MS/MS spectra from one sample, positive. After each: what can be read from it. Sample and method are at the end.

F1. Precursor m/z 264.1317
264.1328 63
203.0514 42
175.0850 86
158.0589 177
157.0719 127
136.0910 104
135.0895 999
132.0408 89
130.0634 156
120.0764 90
Ranked ion formulas (unconfirmed): C13H18N3O3+ 0.32. Neutral losses: C5H7NO3 to 135.0895. Fragments with one fitting formula: 130.0634 C9H8N+. Commonly read as 130.0634 (indole methylene), though other structures fit. It comes off at 161 s.

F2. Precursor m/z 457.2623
455.1475 46
360.2078 48 C16H30N3O6+ loss of C5H7NO
358.2068 60
310.2097 62 C16H28N3O3+
261.1410 170 C11H21N2O5+
231.1052 53 C8H15N4O4+
218.1006 60 C9H16NO5+
214.1614 49
213.1487 49
211.1063 46 C10H15N2O3+
207.0599 46 C6H11N2O6+
198.1305 80
197.1253 544 C10H17N2O2+
185.1598 78
183.1472 48 C10H19N2O+
170.1338 164
169.1318 999 C9H17N2O+
148.0574 89
147.0385 84 C4H7N2O4+
139.0363 77
136.0732 133 C6H8N4+•
130.0474 87
129.0974 65
124.0437 59
123.0416 109 C5H5N3O+•
120.0772 62
86.0966 94 C5H12N+
70.0635 142 C4H8N+
C21H37N4O7+; most likely C21H36N4O7 as [M+H]+. No structure assigned. It comes off at 166 s.
Chance of each structure for C21H36N4O7 [M+H]+: CC(C)CC(NC(=O)C(NC(=O)C1CCCN1)C(C)C)C(=O)NC(CCC(=O)O)C(=O)O (in silico), p=5% | CCC(C)C(NC(=O)C(NC(=O)C1CCCN1)C(C)C)C(=O)NC(CCC(=O)O)C(=O)O (in silico), p=5% | other, p=90%

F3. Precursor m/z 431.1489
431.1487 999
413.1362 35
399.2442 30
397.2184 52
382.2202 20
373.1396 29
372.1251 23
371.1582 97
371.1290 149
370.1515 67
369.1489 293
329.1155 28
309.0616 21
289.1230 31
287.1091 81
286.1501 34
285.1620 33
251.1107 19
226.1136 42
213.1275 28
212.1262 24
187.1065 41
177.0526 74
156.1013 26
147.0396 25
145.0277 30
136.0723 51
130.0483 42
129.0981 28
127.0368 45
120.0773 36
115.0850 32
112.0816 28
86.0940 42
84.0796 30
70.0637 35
Neutral losses: H2O to 413.1362, C2H4O2 to 371.1290. Fragments with one fitting formula: 156.1013 C8H14NO2+, 130.0483 C5H8NO3+, 115.0850 C5H11N2O+, 84.0796 C5H10N+, 70.0637 C4H8N+. It comes off at 181 s.

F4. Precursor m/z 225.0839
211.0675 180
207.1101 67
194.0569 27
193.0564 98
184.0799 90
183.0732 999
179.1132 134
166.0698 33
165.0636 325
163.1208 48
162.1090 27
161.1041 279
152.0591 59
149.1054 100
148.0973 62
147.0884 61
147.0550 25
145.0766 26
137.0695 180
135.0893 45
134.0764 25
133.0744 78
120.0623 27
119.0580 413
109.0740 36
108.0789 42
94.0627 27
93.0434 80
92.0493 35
Neutral losses: C2H2O to 183.0732, C2H4O2 to 165.0636. Fragments with one fitting formula: 149.1054 C9H13N2+, 133.0744 C8H9N2+, 93.0434 C5H5N2+. It comes off at 166 s.

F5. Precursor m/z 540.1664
537.2692 48
503.2192 52
401.1258 65 C14H25O13+
400.1180 194
341.1683 46
301.0688 50 C16H13O6+
268.1417 43
255.0694 40 C8H15O9+
254.0616 105
249.1179 48
243.1323 90
239.0667 45
238.0661 111
229.1183 65
221.0643 93 C8H13O7+
220.0571 592 C11H10NO4+
215.1394 39
213.1220 93
201.1159 61
197.1273 98
196.0599 73 C9H10NO4+
181.0485 41 C9H9O4+
172.0652 38
165.0515 41
147.0696 37
147.0428 129 C9H7O2+
141.0513 90
136.0702 45
132.0977 57
129.1037 39
124.0382 163 C6H6NO2+
112.0740 68 C6H10NO+
109.0260 51
106.0253 74
102.0529 55 C4H8NO2+
97.0263 999
C24H30NO13+; most likely C24H29NO13 as [M+H]+. No structure assigned. It comes off at 178 s.

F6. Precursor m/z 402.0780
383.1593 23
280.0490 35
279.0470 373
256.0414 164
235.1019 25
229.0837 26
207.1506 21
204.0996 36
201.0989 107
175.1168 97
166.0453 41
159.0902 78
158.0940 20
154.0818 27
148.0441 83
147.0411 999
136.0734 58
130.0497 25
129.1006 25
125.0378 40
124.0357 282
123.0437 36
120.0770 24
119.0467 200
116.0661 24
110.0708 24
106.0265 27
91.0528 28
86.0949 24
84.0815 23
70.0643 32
C19H16NO9+; most likely C19H15NO9 as [M+H]+. No structure assigned. Some main peaks are unassigned, so the spectrum may be mixed. It comes off at 181 s.

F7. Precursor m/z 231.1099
231.1093 56 precursor
201.0993 33
188.0666 43
186.0982 48
170.0951 46 C12H12N+ loss of CH3NO2
169.0846 63
168.0777 253
167.0679 77
159.0965 65
158.0940 999 C11H12N+ loss of C2H3NO2
157.0862 144 C11H11N+•
156.0768 205
155.0666 44
154.0621 108
147.0934 35
146.0574 134
144.0776 84
143.0706 415 C10H9N+•
141.0695 52 C11H9+ loss of C2H6N2O2
131.0827 32
130.0632 156 C9H8N+
119.0479 44 C8H7O+
118.0634 38
107.0496 35
105.0713 58
103.0454 49
Tentatively Tetrahydroharman-3-carboxylic acid, CC1NC(C(=O)O)Cc2c1[nH]c1ccccc21 (C13H14N2O2, [M+H]+). A better scan would help confirm this. It comes off at 164 s.
Chance of each structure for C13H14N2O2 [M+H]+: Tetrahydroharman-3-carboxylic acid, CC1NC(C(=O)O)Cc2c1[nH]c1ccccc21, p=67% | other, p=33%

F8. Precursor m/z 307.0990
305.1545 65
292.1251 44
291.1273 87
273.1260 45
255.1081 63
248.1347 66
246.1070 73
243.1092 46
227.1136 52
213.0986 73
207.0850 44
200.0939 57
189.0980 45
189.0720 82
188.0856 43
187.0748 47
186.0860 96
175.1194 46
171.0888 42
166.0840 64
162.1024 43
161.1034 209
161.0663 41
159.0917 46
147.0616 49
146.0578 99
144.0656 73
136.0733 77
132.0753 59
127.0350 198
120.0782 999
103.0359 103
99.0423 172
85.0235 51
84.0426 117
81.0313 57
Ion formula C12H19O9+; adduct and structure open. A better scan would help confirm this. It comes off at 179 s.

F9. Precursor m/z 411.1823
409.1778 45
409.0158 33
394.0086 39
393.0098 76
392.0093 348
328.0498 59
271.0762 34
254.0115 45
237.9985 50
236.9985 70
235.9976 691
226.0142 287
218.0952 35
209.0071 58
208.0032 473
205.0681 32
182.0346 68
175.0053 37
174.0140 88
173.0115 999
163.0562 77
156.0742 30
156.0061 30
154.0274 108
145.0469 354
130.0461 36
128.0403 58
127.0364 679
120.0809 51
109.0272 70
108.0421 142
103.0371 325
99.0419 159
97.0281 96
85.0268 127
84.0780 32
Ion formula C17H31O11+; adduct and structure open. A better scan would help confirm this. Some main peaks are unassigned, so the spectrum may be mixed. It comes off at 192 s.

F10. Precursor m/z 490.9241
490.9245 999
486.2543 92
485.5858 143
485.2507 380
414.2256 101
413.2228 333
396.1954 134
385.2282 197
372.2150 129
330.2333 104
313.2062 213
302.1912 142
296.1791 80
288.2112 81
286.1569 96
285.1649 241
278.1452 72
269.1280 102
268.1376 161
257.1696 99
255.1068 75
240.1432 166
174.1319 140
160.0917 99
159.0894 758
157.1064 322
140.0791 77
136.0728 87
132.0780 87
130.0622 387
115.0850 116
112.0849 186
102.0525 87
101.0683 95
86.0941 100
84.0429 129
Fragments with one fitting formula: 157.1064 C6H13N4O+, 115.0850 C5H11N2O+. It comes off at 189 s.

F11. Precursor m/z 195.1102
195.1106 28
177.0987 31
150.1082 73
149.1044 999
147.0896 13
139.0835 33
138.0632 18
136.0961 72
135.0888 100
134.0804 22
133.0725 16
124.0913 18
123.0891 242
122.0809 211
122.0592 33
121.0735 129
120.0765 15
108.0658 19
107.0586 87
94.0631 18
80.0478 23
Best ion formula, uncertain: C10H15N2O2+. A better scan would help confirm this. It comes off at 193 s.

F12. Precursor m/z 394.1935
281.1078 185
262.1894 43 C15H24N3O+
250.1535 53 C13H20N3O2+
243.1295 102
237.1346 39
233.1631 124 C14H21N2O+
232.1401 63
231.0983 56
197.1249 44
187.1403 61
164.1189 47
163.1191 457
161.1050 185 C10H13N2+
136.0725 52
122.0586 51 C7H8NO+
121.0821 87
120.0778 999
116.0665 56
86.0944 229
C19H28N3O6+; most likely C19H27N3O6 as [M+H]+. No structure assigned. It comes off at 176 s.
Chance of each structure for C19H27N3O6 [M+H]+: Leu-Phe-Asp, CC(C)CC(N)C(=O)NC(Cc1ccccc1)C(=O)NC(CC(=O)O)C(=O)O, p=18% | Ile-Phe-Asp, CCC(C)C(N)C(=O)NC(Cc1ccccc1)C(=O)NC(CC(=O)O)C(=O)O, p=5% | other, p=77%

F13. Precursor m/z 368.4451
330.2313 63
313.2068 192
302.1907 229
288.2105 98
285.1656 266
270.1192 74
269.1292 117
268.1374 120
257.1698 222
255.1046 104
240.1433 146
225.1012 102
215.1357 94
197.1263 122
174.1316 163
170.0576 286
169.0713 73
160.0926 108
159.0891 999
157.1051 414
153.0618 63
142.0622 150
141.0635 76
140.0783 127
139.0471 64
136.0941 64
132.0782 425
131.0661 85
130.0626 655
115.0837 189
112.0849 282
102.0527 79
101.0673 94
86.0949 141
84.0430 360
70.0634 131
Fragments with one fitting formula: 86.0949 C5H12N+, 84.0430 C4H6NO+, 70.0634 C4H8N+. Commonly read as 84.0430 (glutamate or glutamine fragment), though other structures fit. It comes off at 190 s.

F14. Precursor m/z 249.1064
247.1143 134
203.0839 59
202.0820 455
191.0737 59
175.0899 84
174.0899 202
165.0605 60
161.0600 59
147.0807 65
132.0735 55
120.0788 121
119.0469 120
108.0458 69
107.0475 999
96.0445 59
Ranked ion formulas (unconfirmed): C9H17N2O6+ 0.30. Fragments with one fitting formula: 96.0445 C5H6NO+. It comes off at 160 s.

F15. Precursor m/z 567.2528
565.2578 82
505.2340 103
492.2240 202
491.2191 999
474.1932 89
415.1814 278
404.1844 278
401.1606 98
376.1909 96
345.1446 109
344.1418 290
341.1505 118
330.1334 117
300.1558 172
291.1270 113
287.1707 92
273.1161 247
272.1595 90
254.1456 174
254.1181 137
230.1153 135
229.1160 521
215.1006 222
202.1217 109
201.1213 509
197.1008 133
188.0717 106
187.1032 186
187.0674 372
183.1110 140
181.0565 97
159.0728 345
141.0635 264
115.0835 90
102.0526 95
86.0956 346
Fragments with one fitting formula: 86.0956 C5H12N+. Commonly read as 86.0956 (leucine or isoleucine immonium), though other structures fit. It comes off at 181 s.

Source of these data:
Source given for the study: food metagenome
MS platform: maXis
Food category: food_source_complex
Method: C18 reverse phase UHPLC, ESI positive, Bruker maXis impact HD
Setting: solid material, frozen
Extract: ethanol-water (19:1)
Material: MMs_Peanut_Chocolate_Candies
Dataset: GFOP - Food - Beverage - Data set 1
MassIVE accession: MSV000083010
